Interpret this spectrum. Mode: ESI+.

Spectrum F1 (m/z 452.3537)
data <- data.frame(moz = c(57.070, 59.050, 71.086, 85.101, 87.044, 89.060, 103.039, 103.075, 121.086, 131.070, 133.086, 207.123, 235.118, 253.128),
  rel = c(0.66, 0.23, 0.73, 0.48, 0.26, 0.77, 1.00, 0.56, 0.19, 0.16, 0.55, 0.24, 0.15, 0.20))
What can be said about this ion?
C23H50NO7+; most likely C23H46O7 as [M+NH4]+. No structure assigned. This scan alone may not settle the call. It comes off at 284 s.
Peak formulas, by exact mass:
  253.128 C10H21O7+ (loss of C13H29N)
  235.118 C10H19O6+
  207.123 C9H19O5+
  133.086 C6H13O3+
  131.070 C6H11O3+
  121.086 C5H13O3+
  103.075 C5H11O2+
  103.039 C4H7O3+
  89.060 C4H9O2+
  87.044 C4H7O2+
  85.101 C6H13+
  71.086 C5H11+
  59.050 C3H7O+
  57.070 C4H9+
Structure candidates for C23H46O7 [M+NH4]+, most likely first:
  CCCCCCCCCCCCCOCCOCCOCCOCCOCC(=O)O 25%
  CCCCCCCCCCCCCOC(=O)COCCOCCOCCOCCO 14%
  none of these 61%

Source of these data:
Organism or sample type: Homo sapiens
Mass spectrometer: Q Exactive
This injection: extract: ethanol-water (9:1); material: oral cavity swab; method: C18 reverse phase, positive ESI, Q Exactive; time: day 3
